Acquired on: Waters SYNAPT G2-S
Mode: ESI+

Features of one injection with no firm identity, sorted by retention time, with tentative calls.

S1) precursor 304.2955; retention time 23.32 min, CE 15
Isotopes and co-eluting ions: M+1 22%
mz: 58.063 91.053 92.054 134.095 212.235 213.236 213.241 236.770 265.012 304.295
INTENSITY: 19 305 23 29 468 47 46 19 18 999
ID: Likely Benzododecinium, CCCCCCCCCCCC[N+](C)(C)Cc1ccccc1 or a close isomer (C21H38N, [M]+). This scan alone may not settle the call.
Candidates for C21H38N [M]+, with the chance of each: Benzododecinium, CCCCCCCCCCCC[N+](C)(C)Cc1ccccc1: 88%; none of these: 12%

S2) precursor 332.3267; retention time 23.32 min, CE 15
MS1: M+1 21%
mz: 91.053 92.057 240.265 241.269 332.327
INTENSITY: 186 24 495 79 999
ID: Likely Benzyl-dimethyl-tetradecylammonium, CCCCCCCCCCCCCC[N+](C)(C)Cc1ccccc1 or a close isomer (C23H42N, [M]+). Class: Benzene and substituted derivatives. This scan alone may not settle the call.
Candidates for C23H42N [M]+, with the chance of each: Benzyl-dimethyl-tetradecylammonium, CCCCCCCCCCCCCC[N+](C)(C)Cc1ccccc1: 89%; none of these: 11%

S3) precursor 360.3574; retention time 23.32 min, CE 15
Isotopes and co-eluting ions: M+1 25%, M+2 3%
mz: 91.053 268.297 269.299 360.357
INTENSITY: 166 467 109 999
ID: Likely Cetalkonium, CCCCCCCCCCCCCCCC[N+](C)(C)Cc1ccccc1 or a close isomer (C25H46N, [M]+).
Candidates for C25H46N [M]+, with the chance of each: Cetalkonium, CCCCCCCCCCCCCCCC[N+](C)(C)Cc1ccccc1: 80%; none of these: 20%

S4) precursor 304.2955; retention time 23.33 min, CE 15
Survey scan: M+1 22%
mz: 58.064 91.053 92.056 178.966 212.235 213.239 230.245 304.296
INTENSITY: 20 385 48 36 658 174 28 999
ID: Likely Benzododecinium, CCCCCCCCCCCC[N+](C)(C)Cc1ccccc1 or a close isomer (C21H38N, [M]+). Class: Benzene and substituted derivatives. This scan alone may not settle the call.
Candidates for C21H38N [M]+, with the chance of each: Benzododecinium, CCCCCCCCCCCC[N+](C)(C)Cc1ccccc1: 88%; none of these: 12%

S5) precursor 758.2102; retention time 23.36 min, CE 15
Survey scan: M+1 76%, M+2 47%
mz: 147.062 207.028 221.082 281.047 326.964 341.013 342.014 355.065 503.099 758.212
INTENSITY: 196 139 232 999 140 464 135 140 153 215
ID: Likely siloxane background ion.

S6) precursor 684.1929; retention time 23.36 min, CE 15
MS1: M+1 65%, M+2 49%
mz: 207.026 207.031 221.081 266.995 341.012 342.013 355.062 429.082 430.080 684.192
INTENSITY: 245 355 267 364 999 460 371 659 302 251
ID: Likely siloxane background ion. This scan alone may not settle the call.

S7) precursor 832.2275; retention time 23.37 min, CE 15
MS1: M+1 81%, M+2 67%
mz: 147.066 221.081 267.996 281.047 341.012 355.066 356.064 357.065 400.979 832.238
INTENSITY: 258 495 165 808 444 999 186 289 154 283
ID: Likely siloxane background ion.

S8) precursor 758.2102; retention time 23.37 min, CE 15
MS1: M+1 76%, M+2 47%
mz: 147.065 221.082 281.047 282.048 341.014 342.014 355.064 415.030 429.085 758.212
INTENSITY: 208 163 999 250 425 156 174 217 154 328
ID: Likely siloxane background ion. This scan alone may not settle the call.

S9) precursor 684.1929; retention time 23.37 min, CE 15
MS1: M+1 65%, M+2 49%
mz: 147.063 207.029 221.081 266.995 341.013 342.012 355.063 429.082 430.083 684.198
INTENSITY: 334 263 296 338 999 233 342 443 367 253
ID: Likely siloxane background ion. This scan alone may not settle the call.

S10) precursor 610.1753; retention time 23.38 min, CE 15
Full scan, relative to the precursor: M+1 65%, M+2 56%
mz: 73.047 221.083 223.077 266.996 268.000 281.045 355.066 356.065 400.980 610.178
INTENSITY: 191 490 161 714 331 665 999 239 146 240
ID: Likely siloxane background ion. This scan alone may not settle the call.

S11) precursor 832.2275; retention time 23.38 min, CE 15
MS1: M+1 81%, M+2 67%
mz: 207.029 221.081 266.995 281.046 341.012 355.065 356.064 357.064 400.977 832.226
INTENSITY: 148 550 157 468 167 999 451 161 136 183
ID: Likely siloxane background ion.

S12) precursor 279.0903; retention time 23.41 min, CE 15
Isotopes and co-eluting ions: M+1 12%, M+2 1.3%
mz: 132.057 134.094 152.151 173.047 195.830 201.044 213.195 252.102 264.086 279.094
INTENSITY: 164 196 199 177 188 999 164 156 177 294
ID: Tentatively Triphenylphosphine oxide, O=P(c1ccccc1)(c1ccccc1)c1ccccc1 (C18H15OP, [M+H]+).

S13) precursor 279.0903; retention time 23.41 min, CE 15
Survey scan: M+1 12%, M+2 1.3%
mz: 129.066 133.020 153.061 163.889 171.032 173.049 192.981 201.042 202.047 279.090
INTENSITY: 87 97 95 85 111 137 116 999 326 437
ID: Best ion formula, uncertain: C18H16OP+. Some main peaks are unassigned, so the spectrum may be mixed.

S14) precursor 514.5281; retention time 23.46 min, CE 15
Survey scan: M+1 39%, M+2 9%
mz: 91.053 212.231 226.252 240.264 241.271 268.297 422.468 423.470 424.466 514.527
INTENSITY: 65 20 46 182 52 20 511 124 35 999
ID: Ion C36H68N+, likely [M]+ of C36H68N; structure open. This scan alone may not settle the call.
Candidates for C36H68N [M]+, with the chance of each: benzyl-methyl-di(tetradecyl)azanium, CCCCCCCCCCCCCC[N+](C)(CCCCCCCCCCCCCC)Cc1ccccc1: 30%; CCCCCCCCCCCCCCC[N+](C)(CCCCCCCCCCCCC)Cc1ccccc1 (in silico): 4%; none of these: 66%

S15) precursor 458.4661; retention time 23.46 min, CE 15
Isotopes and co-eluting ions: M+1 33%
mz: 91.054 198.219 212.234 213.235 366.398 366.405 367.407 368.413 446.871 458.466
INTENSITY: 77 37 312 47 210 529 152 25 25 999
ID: Best ion formula, uncertain: C32H60N+. This scan alone may not settle the call.
